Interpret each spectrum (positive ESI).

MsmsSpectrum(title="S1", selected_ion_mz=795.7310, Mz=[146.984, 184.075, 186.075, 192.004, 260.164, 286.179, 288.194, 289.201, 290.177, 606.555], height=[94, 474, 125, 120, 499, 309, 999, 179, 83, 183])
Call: Not annotated. Observed at 591 s.

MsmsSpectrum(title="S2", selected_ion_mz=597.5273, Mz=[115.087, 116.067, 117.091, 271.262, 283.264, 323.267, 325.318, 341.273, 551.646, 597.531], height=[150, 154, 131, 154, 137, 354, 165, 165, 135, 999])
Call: Small ions: 115.087 C5H11N2O+. Observed at 684 s.

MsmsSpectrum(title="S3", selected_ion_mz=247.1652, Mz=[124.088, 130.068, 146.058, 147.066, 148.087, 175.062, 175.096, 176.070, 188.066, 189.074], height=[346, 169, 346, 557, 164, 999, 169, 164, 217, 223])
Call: Tentative composition C12H19N6+. This scan alone may not settle the call. Much of the strong signal is not assigned to this ion. Observed at 654 s.

MsmsSpectrum(title="S4", selected_ion_mz=770.5719, Mz=[146.982, 184.073, 185.077, 207.105, 260.163, 627.532, 630.555, 631.563, 632.595, 768.567], height=[110, 999, 87, 107, 499, 108, 75, 100, 106, 120], ion=["", "C5H15NO4P+", "", "", "C16H22NO2+", "C41H71O4+", "C37H77NO4P+", "C41H75O4+", "C41H78NO3+", ""])
Call: C43H81NO8P+; most likely C43H80NO8P as [M+H]+. No structure assigned. Observed at 556 s.

MsmsSpectrum(title="S5", selected_ion_mz=552.4410, Mz=[95.083, 133.152, 268.167, 270.185, 271.190, 286.118, 288.195, 550.416, 550.633, 552.442], height=[66, 57, 150, 999, 61, 56, 113, 118, 269, 139], ion=["", "", "C18H22NO+", "C18H24NO+", "", "", "C18H26NO2+", "", "", "precursor"])
Call: Tentative composition C36H58NO3+. Observed at 657 s.

MsmsSpectrum(title="S6", selected_ion_mz=342.2422, Mz=[146.060, 162.052, 174.053, 175.062, 176.069, 177.069, 186.055, 188.070, 202.084, 342.243], height=[219, 163, 154, 947, 219, 135, 164, 960, 158, 999], ion=["C9H8NO+", "", "C10H8NO2+", "", "", "", "C11H8NO2+", "C11H10NO2+", "C12H12NO2+", "precursor"])
Call: Tentative composition C22H32NO2+. Observed at 584 s.

MsmsSpectrum(title="S7", selected_ion_mz=566.4211, Mz=[145.101, 159.070, 177.979, 213.151, 270.085, 288.194, 289.199, 310.175, 310.308, 430.707], height=[106, 114, 104, 119, 134, 999, 259, 104, 122, 136], ion=["C11H13+", "", "", "", "", "C18H26NO2+", "", "C13H29NO5P+", "C20H40NO+", ""])
Call: Tentative composition C29H61NO7P+. This scan alone may not settle the call. Observed at 562 s.

MsmsSpectrum(title="S8", selected_ion_mz=754.5792, Mz=[109.099, 146.980, 184.074, 276.267, 277.269, 280.262, 538.493, 556.502, 573.491, 628.534], height=[234, 754, 247, 999, 241, 380, 350, 245, 247, 235], ion=["", "", "C12H10NO+", "C19H34N+", "", "C18H34NO+", "", "", "", ""])
Call: Tentative composition C43H80NO9+. Observed at 659 s.

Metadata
Study organism: Homo sapiens
Acquired on: maXis
Preparation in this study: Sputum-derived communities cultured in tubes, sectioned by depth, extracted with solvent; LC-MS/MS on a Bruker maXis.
Material: sputum culture section
Treatment: untreated
Title: 3D WinCF Tubes
Repository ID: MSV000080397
